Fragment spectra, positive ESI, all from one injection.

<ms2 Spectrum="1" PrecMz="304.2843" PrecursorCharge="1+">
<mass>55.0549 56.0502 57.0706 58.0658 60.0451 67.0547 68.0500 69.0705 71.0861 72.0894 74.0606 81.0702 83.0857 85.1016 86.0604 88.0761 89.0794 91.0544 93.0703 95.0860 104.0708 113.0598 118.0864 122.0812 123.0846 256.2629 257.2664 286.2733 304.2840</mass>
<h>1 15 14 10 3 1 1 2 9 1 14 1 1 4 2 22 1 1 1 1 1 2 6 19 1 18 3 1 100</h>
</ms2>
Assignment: [M+H]+ of C17H37NO3; a weak lead is N,N-bis(2-hydroxyethyl)tridecan-1-amine oxide, CCCCCCCCCCCCC[N+]([O-])(CCO)CCO or something close to it. Class: Organonitrogen compounds. Estimated probability 0.55. RT 165 s.
Annotated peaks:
304.2840: C17H38NO3+ (precursor)
286.2733: C17H36NO2+ (loss of H2O)
256.2629: C16H34NO+ (loss of CH4O2)
122.0812: C4H12NO3+
118.0864: C5H12NO2+
113.0598: C6H9O2+
104.0708: C4H10NO2+
91.0544: C7H7+
88.0761: C4H10NO+
86.0604: C4H8NO+
85.1016: C6H13+
81.0702: C6H9+
74.0606: C3H8NO+
71.0861: C5H11+
69.0705: C5H9+
68.0500: C4H6N+
67.0547: C5H7+
60.0451: C2H6NO+
58.0658: C3H8N+
57.0706: C4H9+
56.0502: C3H6N+
55.0549: C4H7+
Possible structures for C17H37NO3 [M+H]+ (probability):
N,N-bis(2-hydroxyethyl)tridecan-1-amine oxide, CCCCCCCCCCCCC[N+]([O-])(CCO)CCO: 0.55
none of these: 0.45

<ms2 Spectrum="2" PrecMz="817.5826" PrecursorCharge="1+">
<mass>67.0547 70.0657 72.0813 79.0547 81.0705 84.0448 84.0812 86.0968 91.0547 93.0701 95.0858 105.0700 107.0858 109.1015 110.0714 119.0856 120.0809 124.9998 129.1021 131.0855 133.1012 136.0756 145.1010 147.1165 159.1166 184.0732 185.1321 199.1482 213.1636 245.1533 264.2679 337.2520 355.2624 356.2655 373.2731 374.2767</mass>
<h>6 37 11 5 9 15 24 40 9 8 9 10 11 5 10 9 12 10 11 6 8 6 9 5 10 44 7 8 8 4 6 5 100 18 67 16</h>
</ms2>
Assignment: By mass alone: 159.1166 C12H15+, 145.1010 C11H13+, 133.1012 C10H13+, 131.0855 C10H11+, 120.0809 C8H10N+, 119.0856 C9H11+, 110.0714 C5H8N3+, 107.0858 C8H11+, 105.0700 C8H9+, 95.0858 C7H11+, 93.0701 C7H9+, 91.0547 C7H7+, 86.0968 C5H12N+, 84.0812 C5H10N+, 84.0448 C4H6NO+, 81.0705 C6H9+, 79.0547 C6H7+, 72.0813 C4H10N+, 70.0657 C4H8N+, 67.0547 C5H7+. Possible markers: 84.0812 (lysine or pipecolate immonium), 70.0657 (proline immonium). No confident formula. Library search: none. RT 163 s.

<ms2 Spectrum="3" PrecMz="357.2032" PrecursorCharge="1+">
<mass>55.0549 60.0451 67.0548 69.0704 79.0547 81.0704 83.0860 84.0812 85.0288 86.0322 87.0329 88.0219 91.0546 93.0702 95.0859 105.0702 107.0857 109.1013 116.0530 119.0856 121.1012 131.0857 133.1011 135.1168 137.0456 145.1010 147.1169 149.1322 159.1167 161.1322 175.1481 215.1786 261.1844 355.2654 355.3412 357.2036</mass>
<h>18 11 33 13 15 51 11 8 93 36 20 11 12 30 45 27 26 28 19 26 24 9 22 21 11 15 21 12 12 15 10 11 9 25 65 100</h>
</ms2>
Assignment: Tentative composition C20H30NaO4+. Estimated probability 0.62. RT 166 s.
Annotated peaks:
357.2036: C20H30NaO4+ (precursor)
175.1481: C13H19+
161.1322: C12H17+
159.1167: C12H15+
149.1322: C11H17+
147.1169: C11H15+
145.1010: C11H13+
135.1168: C10H15+
133.1011: C10H13+
131.0857: C10H11+
121.1012: C9H13+
119.0856: C9H11+
109.1013: C8H13+
107.0857: C8H11+
105.0702: C8H9+
95.0859: C7H11+
93.0702: C7H9+
91.0546: C7H7+
85.0288: C4H5O2+
83.0860: C6H11+
81.0704: C6H9+
79.0547: C6H7+
69.0704: C5H9+
67.0548: C5H7+
55.0549: C4H7+

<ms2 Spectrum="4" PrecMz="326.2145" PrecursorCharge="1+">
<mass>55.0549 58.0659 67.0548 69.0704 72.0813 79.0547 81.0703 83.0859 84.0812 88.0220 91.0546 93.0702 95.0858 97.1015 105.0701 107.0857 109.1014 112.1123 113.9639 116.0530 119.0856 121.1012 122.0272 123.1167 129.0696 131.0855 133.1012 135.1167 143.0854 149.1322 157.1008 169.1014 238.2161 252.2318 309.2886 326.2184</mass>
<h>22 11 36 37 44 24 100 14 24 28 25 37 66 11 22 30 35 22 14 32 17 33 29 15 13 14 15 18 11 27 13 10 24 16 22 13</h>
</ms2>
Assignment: Likely formula C18H31NO2S ([M+H]+, ion C18H32NO2S+). Estimated probability 0.88. RT 167 s.
Annotated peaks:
326.2184: C18H32NO2S+ (precursor)
252.2318: C16H30NO+ (loss of C2H2OS)
238.2161: C15H28NO+ (loss of C3H4OS)
169.1014: C13H13+
157.1008: C12H13+
149.1322: C11H17+
143.0854: C11H11+
135.1167: C10H15+
133.1012: C10H13+
131.0855: C10H11+
129.0696: C10H9+
123.1167: C9H15+
122.0272: C3H8NO2S+
121.1012: C9H13+
119.0856: C9H11+
116.0530: C5H10NS+
113.9639: C3NO2S+
112.1123: C7H14N+
109.1014: C8H13+
107.0857: C8H11+
105.0701: C8H9+
97.1015: C7H13+
95.0858: C7H11+
93.0702: C7H9+
91.0546: C7H7+
88.0220: C3H6NS+
84.0812: C5H10N+
83.0859: C6H11+
81.0703: C6H9+
79.0547: C6H7+
72.0813: C4H10N+
69.0704: C5H9+
67.0548: C5H7+
58.0659: C3H8N+
55.0549: C4H7+
Possible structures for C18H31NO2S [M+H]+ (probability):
CC(C)=CCCC(C)=CCCC(C)=CCNC(CS)C(=O)O: 0.35
S-farnesylcysteine, CC(C)=CCCC(C)=CCCC(C)=CCSCC(N)C(=O)O: 0.22
CC=C(C)CC(C=C(C)CCC=C(C)C)NC(CS)C(=O)O: 0.04
none of these: 0.39

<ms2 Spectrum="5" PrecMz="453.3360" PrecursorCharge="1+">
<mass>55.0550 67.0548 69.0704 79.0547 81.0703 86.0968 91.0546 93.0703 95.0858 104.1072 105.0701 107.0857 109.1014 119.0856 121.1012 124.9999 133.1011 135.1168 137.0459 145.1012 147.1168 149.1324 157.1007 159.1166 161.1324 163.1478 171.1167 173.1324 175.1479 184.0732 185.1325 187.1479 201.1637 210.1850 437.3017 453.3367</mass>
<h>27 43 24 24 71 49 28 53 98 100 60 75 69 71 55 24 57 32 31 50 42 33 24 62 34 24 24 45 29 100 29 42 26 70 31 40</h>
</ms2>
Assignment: By mass alone: 173.1324 C13H17+, 171.1167 C13H15+, 163.1478 C12H19+, 161.1324 C12H17+, 159.1166 C12H15+, 157.1007 C12H13+, 149.1324 C11H17+, 147.1168 C11H15+, 145.1012 C11H13+, 135.1168 C10H15+, 133.1011 C10H13+, 121.1012 C9H13+, 119.0856 C9H11+, 109.1014 C8H13+, 107.0857 C8H11+, 105.0701 C8H9+, 104.1072 C5H14NO+, 95.0858 C7H11+, 93.0703 C7H9+, 91.0546 C7H7+, 86.0968 C5H12N+, 81.0703 C6H9+, 79.0547 C6H7+, 69.0704 C5H9+, 67.0548 C5H7+, 55.0550 C4H7+. Possible markers: 104.1072 (choline), 91.0546 (benzyl or tropylium). No confident formula. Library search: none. RT 166 s.

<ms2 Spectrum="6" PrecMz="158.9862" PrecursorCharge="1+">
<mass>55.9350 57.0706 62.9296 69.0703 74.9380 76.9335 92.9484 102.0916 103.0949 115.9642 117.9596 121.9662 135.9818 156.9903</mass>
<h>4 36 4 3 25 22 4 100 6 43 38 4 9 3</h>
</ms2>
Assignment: Likely inorganic or metal-containing ion. This scan alone may not settle the call. Estimated probability 0.78. RT 164 s.

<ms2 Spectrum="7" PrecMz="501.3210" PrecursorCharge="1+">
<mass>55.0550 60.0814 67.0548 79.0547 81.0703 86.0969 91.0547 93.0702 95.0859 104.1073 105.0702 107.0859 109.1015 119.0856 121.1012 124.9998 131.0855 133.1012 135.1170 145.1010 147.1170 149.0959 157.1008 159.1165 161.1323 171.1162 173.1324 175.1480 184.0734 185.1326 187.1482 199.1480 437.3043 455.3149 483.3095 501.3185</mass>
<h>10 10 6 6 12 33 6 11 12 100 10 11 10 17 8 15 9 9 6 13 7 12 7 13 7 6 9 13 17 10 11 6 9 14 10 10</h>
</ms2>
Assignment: Losses from the precursor: CH2O2 to 455.3149. By mass alone: 173.1324 C13H17+, 161.1323 C12H17+, 159.1165 C12H15+, 157.1008 C12H13+, 147.1170 C11H15+, 145.1010 C11H13+, 135.1170 C10H15+, 133.1012 C10H13+, 131.0855 C10H11+, 121.1012 C9H13+, 119.0856 C9H11+, 109.1015 C8H13+, 107.0859 C8H11+, 105.0702 C8H9+, 104.1073 C5H14NO+, 95.0859 C7H11+, 93.0702 C7H9+, 91.0547 C7H7+, 86.0969 C5H12N+, 81.0703 C6H9+, 79.0547 C6H7+, 67.0548 C5H7+, 60.0814 C3H10N+, 55.0550 C4H7+. Possible markers: 104.1073 (choline). No confident formula. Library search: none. RT 166 s.

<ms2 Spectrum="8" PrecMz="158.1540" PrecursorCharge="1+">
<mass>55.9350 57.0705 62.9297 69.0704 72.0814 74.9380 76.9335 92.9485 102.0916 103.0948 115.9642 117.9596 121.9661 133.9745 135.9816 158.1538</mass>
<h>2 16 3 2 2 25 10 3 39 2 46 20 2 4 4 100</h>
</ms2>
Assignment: Composition C9H20NO+; not identified further. This scan alone may not settle the call. RT 164 s.

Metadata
Mass spectrometer: Q Exactive Plus
Run type: pooled QC
Method: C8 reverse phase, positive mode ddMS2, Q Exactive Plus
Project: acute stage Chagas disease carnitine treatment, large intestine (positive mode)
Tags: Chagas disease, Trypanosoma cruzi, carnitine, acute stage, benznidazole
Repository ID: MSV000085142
